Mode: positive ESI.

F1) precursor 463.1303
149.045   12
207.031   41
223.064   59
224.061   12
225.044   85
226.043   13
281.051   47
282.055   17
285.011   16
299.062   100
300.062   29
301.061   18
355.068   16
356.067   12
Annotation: No confident formula. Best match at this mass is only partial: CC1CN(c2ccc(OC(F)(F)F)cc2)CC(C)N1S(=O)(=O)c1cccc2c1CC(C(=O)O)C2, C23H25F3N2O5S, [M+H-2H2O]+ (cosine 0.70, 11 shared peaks). tR 7.7 min.

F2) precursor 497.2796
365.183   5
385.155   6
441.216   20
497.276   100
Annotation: C28H43NaO4P+; most likely C28H43O4P as [M+Na]+. No structure assigned. Likely class: Organic phosphoric acids and derivatives. Another ion of the same compound would help confirm this. (p = 0.84). tR 8.2 min.
Assigned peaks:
  m/z 497.276 precursor
  m/z 441.216 C24H35NaO4P+ (C4H8 lost)
  m/z 365.183 C18H31NaO4P+

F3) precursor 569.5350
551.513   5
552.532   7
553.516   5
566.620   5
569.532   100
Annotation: Reads as inorganic or metal-containing ion. (p = 0.65). tR 8.4 min.

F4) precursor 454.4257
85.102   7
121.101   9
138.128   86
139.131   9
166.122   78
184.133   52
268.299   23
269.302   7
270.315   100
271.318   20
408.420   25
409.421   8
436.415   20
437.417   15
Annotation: Tentatively 10-(octadecylamino)-10-oxodecanoic acid, CCCCCCCCCCCCCCCCCCNC(=O)CCCCCCCCC(=O)O or a related isomer (C28H55NO3, [M+H]+). Likely class: Fatty Acyls. (p = 0.69). tR 9.2 min.
Structure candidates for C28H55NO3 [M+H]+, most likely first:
  10-(octadecylamino)-10-oxodecanoic acid, CCCCCCCCCCCCCCCCCCNC(=O)CCCCCCCCC(=O)O: 69%
  none of these: 31%
Assigned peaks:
  m/z 436.415 C28H54NO2+ (H2O lost)
  m/z 408.420 C27H54NO+ (CH2O2 lost)
  m/z 270.315 C18H40N+
  m/z 268.299 C18H38N+
  m/z 184.133 C10H18NO2+
  m/z 166.122 C10H16NO+
  m/z 138.128 C9H16N+
  m/z 121.101 C9H13+
  m/z 85.102 C6H13+

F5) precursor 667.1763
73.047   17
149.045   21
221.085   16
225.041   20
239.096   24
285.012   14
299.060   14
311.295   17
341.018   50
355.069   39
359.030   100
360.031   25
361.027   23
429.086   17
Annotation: Reads as siloxane background ion. (p = 0.95). tR 9.5 min.

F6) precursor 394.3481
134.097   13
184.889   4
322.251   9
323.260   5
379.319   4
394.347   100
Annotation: Tentatively DODPA, CC(C)(C)CC(C)(C)c1ccc(Nc2ccc(C(C)(C)CC(C)(C)C)cc2)cc1 (C28H43N, [M+H]+). Likely class: Benzene and substituted derivatives. (p = 0.55). tR 9.9 min.
Structure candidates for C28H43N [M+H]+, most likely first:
  DODPA, CC(C)(C)CC(C)(C)c1ccc(Nc2ccc(C(C)(C)CC(C)(C)C)cc2)cc1: 55%
  CCCCCC(C)(C)c1ccc(Nc2ccc(C(C)(C)CCCCC)cc2)cc1: 10%
  none of these: 35%
Assigned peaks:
  m/z 394.347 precursor
  m/z 323.260 C23H33N+•
  m/z 322.251 C23H32N+ (C5H12 lost)
  m/z 134.097 C9H12N+

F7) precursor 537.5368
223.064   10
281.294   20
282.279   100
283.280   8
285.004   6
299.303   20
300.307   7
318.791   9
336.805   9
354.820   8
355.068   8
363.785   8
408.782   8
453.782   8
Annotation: Best ion formula, uncertain: C34H69N2O2+. (p = 0.62). tR 10.1 min.
Structure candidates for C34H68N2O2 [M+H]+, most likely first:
  N-[2-(hexadecanoylamino)ethyl]hexadecanamide, CCCCCCCCCCCCCCCC(=O)NCCNC(=O)CCCCCCCCCCCCCCC: 28%
  2-hexyl-N-[2-(2-hexyldecanoylamino)ethyl]decanamide, CCCCCCCCC(CCCCCC)C(=O)NCCNC(=O)C(CCCCCC)CCCCCCCC: 3%
  none of these: 69%
Assigned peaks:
  m/z 282.279 C18H36NO+
  m/z 281.294 C18H37N2+

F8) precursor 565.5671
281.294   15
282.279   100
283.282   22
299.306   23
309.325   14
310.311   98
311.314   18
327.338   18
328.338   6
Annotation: Tentatively N-[2-(hexadecanoylamino)ethyl]octadecanamide, CCCCCCCCCCCCCCCCCC(=O)NCCNC(=O)CCCCCCCCCCCCCCC or a related isomer (C36H72N2O2, [M+H]+). Likely class: Fatty Acyls. (p = 0.52). tR 10.3 min.
Structure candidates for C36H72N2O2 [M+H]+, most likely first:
  N-[2-(hexadecanoylamino)ethyl]octadecanamide, CCCCCCCCCCCCCCCCCC(=O)NCCNC(=O)CCCCCCCCCCCCCCC: 43%
  none of these: 57%
Assigned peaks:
  m/z 327.338 C20H43N2O+
  m/z 310.311 C20H40NO+
  m/z 309.325 C20H41N2+
  m/z 299.306 C18H39N2O+
  m/z 282.279 C18H36NO+
  m/z 281.294 C18H37N2+

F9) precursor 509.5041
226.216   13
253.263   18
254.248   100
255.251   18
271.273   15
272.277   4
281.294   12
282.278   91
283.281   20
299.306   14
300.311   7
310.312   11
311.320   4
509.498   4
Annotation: Tentatively N-[2-(tetradecanoylamino)ethyl]hexadecanamide, CCCCCCCCCCCCCCCC(=O)NCCNC(=O)CCCCCCCCCCCCC or a related isomer (C32H64N2O2, [M+H]+). Likely class: Fatty Acyls. (p = 0.50). tR 10.6 min.
Structure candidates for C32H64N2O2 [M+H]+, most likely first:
  N-[2-(tetradecanoylamino)ethyl]hexadecanamide, CCCCCCCCCCCCCCCC(=O)NCCNC(=O)CCCCCCCCCCCCC: 50%
  none of these: 50%
Assigned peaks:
  m/z 509.498 precursor
  m/z 299.306 C18H39N2O+
  m/z 282.278 C18H36NO+
  m/z 281.294 C18H37N2+
  m/z 271.273 C16H35N2O+
  m/z 254.248 C16H32NO+
  m/z 253.263 C16H33N2+
  m/z 226.216 C14H28NO+

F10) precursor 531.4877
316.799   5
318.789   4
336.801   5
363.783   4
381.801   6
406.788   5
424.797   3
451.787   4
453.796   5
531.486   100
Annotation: Ion formula C32H64N2NaO2+; adduct and structure open. Another ion of the same compound would help confirm this. tR 10.6 min.

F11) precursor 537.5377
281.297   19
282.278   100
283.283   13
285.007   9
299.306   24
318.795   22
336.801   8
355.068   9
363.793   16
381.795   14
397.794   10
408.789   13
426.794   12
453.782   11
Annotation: Tentatively N-[2-(hexadecanoylamino)ethyl]hexadecanamide, CCCCCCCCCCCCCCCC(=O)NCCNC(=O)CCCCCCCCCCCCCCC or a related isomer (C34H68N2O2, [M+H]+). A better scan would help confirm this. (p = 0.59). tR 10.7 min.
Structure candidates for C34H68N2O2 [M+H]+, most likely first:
  N-[2-(hexadecanoylamino)ethyl]hexadecanamide, CCCCCCCCCCCCCCCC(=O)NCCNC(=O)CCCCCCCCCCCCCCC: 59%
  none of these: 41%
Assigned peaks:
  m/z 299.306 C18H39N2O+
  m/z 282.278 C18H36NO+

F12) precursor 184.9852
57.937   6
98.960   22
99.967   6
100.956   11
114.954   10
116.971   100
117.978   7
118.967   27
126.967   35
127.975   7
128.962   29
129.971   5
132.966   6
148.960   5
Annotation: Reads as inorganic or metal-containing ion. (p = 0.80). tR 11.2 min.

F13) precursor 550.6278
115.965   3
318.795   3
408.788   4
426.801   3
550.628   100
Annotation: Reads as inorganic or metal-containing ion. (p = 0.80). tR 11.2 min.

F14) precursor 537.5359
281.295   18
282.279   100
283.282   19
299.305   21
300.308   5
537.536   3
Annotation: Tentatively N-[2-(hexadecanoylamino)ethyl]hexadecanamide, CCCCCCCCCCCCCCCC(=O)NCCNC(=O)CCCCCCCCCCCCCCC or a related isomer (C34H68N2O2, [M+H]+). Likely class: Fatty Acyls. (p = 0.68). tR 11.4 min.
Structure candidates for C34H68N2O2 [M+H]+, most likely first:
  N-[2-(hexadecanoylamino)ethyl]hexadecanamide, CCCCCCCCCCCCCCCC(=O)NCCNC(=O)CCCCCCCCCCCCCCC: 68%
  none of these: 32%
Assigned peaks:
  m/z 537.536 precursor
  m/z 299.305 C18H39N2O+
  m/z 282.279 C18H36NO+
  m/z 281.295 C18H37N2+

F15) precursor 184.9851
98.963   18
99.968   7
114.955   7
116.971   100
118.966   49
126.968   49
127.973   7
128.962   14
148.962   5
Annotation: Reads as inorganic or metal-containing ion. (p = 0.80). tR 11.7 min.

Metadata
Species: Acinonyx jubatus
Acquired on: maXis
Study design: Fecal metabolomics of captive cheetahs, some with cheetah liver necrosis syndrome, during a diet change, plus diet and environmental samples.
This injection: treatment: pre-transition diet; health: healthy; material: feces
Dataset: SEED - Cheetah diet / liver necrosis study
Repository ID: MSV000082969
